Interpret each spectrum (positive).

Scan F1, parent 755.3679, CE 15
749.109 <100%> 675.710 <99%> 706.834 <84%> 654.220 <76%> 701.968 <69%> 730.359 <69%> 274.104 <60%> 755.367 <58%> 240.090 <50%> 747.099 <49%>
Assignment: Reads as multiply charged ion. This ion alone may not settle the call. The spectrum may be mixed. Eluted at 327 s.

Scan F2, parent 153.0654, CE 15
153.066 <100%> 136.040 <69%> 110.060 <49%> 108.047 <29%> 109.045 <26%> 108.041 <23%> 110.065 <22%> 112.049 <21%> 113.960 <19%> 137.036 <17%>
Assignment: Ion C7H9N2O2+, likely [M+H]+ of C7H8N2O2; structure open. Eluted at 90 s.

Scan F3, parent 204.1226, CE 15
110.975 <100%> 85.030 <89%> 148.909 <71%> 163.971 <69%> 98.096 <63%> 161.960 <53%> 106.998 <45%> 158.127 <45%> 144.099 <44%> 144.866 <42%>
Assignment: Composition C9H18NO4+; not identified further. This scan alone may not settle the call. Much of the strong signal is not assigned to this ion. Eluted at 61 s.

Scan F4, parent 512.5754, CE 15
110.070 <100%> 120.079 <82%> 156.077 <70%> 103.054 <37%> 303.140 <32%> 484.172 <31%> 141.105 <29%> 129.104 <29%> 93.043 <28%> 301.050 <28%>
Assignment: Reads as multiply charged ion. This ion alone may not settle the call. The spectrum may be mixed. Eluted at 229 s.

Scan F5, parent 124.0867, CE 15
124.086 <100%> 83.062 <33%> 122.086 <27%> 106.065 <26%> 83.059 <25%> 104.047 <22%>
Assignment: Best ion formula, uncertain: C6H10N3+. Much of the strong signal is not assigned to this ion. Eluted at 788 s.

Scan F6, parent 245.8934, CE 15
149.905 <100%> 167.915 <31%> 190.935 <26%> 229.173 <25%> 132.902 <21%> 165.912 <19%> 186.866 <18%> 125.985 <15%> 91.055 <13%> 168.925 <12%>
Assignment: Reads as inorganic or metal-containing ion. This scan alone may not settle the call. Eluted at 32 s.

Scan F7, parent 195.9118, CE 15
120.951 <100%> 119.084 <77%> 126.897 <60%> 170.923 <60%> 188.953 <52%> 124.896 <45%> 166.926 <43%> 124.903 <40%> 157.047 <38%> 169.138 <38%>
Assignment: Reads as inorganic or metal-containing ion. This scan alone may not settle the call. Eluted at 319 s.

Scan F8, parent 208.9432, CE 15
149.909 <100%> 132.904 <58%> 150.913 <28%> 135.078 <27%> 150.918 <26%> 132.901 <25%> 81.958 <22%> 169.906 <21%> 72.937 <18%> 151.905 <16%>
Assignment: Reads as inorganic or metal-containing ion. This scan alone may not settle the call. Eluted at 280 s.

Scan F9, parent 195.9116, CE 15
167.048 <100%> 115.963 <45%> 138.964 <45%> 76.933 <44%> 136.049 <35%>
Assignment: Reads as inorganic or metal-containing ion. This scan alone may not settle the call. Eluted at 303 s.

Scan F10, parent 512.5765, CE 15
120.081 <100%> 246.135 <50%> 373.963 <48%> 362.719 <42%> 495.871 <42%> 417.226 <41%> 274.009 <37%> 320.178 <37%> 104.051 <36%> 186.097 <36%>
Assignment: Formula: undetermined. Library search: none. The spectrum may be mixed. Eluted at 254 s.

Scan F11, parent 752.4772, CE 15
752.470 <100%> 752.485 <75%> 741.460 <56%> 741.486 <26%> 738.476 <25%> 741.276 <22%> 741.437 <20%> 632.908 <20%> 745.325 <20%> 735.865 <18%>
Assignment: Formula: undetermined. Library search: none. The spectrum may be mixed. Eluted at 610 s.

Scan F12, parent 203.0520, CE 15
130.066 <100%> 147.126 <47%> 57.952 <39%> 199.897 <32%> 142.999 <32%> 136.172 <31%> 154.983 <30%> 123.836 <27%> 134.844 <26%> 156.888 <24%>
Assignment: Formula: undetermined. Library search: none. Eluted at 100 s.

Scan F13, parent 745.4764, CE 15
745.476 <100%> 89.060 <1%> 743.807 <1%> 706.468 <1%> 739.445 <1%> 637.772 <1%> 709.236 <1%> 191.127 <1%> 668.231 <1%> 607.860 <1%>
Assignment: Reads as multiply charged ion. This ion alone may not settle the call. The spectrum may be mixed. Eluted at 550 s.

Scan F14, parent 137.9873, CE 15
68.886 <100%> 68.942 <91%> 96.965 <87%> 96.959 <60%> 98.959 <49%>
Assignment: Reads as inorganic or metal-containing ion. This scan alone may not settle the call. Eluted at 219 s.

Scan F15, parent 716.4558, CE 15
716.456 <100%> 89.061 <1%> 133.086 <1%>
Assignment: Reads as multiply charged ion. This ion alone may not settle the call. The spectrum may be mixed. Eluted at 541 s.

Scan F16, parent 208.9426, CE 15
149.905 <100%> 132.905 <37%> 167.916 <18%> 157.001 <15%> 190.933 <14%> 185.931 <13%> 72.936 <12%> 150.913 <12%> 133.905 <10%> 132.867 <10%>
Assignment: Reads as inorganic or metal-containing ion. Eluted at 300 s.

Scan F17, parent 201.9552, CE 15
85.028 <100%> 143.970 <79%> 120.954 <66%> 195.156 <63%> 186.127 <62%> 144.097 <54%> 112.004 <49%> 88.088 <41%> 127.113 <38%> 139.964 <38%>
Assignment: Formula: undetermined. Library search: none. Eluted at 61 s.

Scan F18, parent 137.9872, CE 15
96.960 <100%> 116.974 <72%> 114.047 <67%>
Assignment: Reads as inorganic or metal-containing ion. This scan alone may not settle the call. Eluted at 227 s.

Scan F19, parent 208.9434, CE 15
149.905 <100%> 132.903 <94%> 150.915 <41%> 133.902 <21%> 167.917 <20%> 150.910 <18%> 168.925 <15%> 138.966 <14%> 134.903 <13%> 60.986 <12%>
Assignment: Reads as inorganic or metal-containing ion. Eluted at 31 s.

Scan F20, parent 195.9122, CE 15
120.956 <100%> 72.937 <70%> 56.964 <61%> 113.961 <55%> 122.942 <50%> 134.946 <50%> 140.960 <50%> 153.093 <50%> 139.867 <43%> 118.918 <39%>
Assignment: Reads as inorganic or metal-containing ion. This scan alone may not settle the call. Eluted at 247 s.

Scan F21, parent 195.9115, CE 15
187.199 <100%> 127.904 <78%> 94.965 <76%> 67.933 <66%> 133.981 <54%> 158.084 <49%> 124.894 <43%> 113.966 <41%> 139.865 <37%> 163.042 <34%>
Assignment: Reads as inorganic or metal-containing ion. This scan alone may not settle the call. Eluted at 286 s.

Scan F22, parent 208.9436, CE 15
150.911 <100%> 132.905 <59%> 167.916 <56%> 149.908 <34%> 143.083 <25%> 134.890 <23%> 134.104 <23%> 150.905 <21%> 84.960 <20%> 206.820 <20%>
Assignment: Reads as inorganic or metal-containing ion. This scan alone may not settle the call. Eluted at 324 s.

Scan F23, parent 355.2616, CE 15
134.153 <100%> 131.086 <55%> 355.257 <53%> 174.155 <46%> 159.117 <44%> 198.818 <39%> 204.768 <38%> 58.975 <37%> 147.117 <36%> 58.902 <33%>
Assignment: Formula: undetermined. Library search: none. Eluted at 428 s.

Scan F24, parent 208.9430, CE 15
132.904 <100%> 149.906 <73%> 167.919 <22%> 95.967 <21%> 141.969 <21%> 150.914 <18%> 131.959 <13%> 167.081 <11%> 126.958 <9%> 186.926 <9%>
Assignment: Reads as inorganic or metal-containing ion. Eluted at 309 s.

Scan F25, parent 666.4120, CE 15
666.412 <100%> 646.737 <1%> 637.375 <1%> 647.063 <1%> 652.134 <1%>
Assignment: Reads as multiply charged ion. This ion alone may not settle the call. The spectrum may be mixed. Eluted at 498 s.

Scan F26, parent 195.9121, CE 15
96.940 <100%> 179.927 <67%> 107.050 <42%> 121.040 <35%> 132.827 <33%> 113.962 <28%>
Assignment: Reads as inorganic or metal-containing ion. This scan alone may not settle the call. Eluted at 329 s.

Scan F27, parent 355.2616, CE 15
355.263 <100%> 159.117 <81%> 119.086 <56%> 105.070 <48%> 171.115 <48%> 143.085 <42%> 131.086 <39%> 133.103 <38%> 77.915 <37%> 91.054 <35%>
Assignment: Best ion formula, uncertain: C24H35O2+. Eluted at 437 s.

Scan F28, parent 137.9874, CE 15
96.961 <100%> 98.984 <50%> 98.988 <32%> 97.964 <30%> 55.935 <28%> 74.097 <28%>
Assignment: Reads as inorganic or metal-containing ion. This scan alone may not settle the call. Eluted at 243 s.

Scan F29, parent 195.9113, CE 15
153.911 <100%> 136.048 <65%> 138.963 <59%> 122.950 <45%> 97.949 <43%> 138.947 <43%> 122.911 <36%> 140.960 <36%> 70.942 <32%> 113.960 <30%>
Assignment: Reads as inorganic or metal-containing ion. This scan alone may not settle the call. Eluted at 296 s.

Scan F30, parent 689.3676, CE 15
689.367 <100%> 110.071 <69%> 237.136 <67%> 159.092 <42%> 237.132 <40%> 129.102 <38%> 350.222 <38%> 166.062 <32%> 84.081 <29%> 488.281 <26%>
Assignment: Formula: undetermined. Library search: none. The spectrum may be mixed. Eluted at 266 s.

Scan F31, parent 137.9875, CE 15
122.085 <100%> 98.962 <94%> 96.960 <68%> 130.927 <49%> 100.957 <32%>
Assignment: Reads as inorganic or metal-containing ion. This scan alone may not settle the call. Eluted at 251 s.

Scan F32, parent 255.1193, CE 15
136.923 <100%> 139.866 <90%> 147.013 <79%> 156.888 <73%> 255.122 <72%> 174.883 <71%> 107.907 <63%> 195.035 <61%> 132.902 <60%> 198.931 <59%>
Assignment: Formula: undetermined. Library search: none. Eluted at 282 s.

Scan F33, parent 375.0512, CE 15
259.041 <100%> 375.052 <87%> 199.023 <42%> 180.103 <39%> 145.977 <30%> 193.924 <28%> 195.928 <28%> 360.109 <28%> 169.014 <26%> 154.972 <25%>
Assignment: Formula: undetermined. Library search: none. Eluted at 62 s.

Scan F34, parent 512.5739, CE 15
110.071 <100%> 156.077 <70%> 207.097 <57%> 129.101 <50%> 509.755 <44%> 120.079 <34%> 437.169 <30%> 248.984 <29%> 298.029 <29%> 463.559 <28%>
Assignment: Reads as multiply charged ion. This ion alone may not settle the call. The spectrum may be mixed. Eluted at 245 s.

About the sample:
MS platform: Waters SYNAPT G2-S
